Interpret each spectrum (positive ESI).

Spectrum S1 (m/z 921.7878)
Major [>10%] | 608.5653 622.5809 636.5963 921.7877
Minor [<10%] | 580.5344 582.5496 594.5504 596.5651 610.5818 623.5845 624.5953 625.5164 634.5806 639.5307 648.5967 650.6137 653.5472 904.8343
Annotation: The ion is C58H106NaO6+. This ion alone may not settle the call. The spectrum may be mixed. RT = 759 s Collision energy 23.

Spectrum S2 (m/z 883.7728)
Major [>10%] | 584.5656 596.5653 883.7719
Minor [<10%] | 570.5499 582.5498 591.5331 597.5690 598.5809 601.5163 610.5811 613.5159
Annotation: Tentative composition C55H104NaO6+. Much of the strong signal is not assigned to this ion. The spectrum may be mixed. RT = 759 s Collision energy 23.

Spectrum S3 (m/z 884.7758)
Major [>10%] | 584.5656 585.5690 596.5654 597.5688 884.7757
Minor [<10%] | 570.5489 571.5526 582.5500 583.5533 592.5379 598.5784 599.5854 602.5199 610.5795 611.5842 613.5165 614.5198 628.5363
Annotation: The ion is C55H104NaO6+. What was isolated is the M+1 isotope of that ion. The spectrum may be mixed. RT = 759 s Collision energy 23.

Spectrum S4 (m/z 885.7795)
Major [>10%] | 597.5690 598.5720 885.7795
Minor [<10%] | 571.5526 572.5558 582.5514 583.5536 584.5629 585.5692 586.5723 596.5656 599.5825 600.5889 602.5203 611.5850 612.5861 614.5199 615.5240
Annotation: Tentative composition C55H104NaO6+. What was isolated is the M+2 isotope of that ion. The spectrum may be mixed. RT = 760 s Collision energy 23.

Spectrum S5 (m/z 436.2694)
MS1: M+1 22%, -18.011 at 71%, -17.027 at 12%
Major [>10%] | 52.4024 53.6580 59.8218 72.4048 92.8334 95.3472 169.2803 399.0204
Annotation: Tentative composition C24H38NO6+. This ion alone may not settle the call. Much of the strong signal is not assigned to this ion. RT = 761 s Collision energy 23.

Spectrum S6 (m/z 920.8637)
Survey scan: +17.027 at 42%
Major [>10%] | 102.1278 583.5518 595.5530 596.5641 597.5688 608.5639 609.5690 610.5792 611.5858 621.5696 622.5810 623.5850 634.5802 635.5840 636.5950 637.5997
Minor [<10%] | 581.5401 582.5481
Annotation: Tentative composition C58H114NO6+. A better scan would help confirm this. RT = 762 s Collision energy 23.

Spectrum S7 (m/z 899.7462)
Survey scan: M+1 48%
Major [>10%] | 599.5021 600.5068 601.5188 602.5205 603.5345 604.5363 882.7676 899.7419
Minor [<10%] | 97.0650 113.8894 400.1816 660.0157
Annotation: The ion is C55H104KO6+. This ion alone may not settle the call. RT = 762 s Collision energy 23.

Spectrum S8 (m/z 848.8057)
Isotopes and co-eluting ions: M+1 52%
Major [>10%] | 549.5276 561.5243 [C37H69O3+] 563.5404 [C37H71O3+] 575.4984 575.5498 577.5150 577.5605
Minor [<10%] | 314.8611 326.6652 503.4118 549.4785 551.5031 [C35H67O4+] 563.4915 589.5120 727.2256 809.5826 816.5363
Annotation: Tentative composition C54H106NO5+. RT = 762 s Collision energy 23.

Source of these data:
Organism: Homo sapiens
Instrument: Thermo Orbitrap Exploris 240
Preparation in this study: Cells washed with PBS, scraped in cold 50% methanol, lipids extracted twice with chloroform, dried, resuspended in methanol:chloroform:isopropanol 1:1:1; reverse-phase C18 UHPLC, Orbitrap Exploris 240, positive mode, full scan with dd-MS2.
Material: cultured fibroblast cells
Time: 72 hours post infection
Treatment: HCMV infection (TB40/E-GFP)
Strain: HFF-hTERT fibroblasts
Dataset: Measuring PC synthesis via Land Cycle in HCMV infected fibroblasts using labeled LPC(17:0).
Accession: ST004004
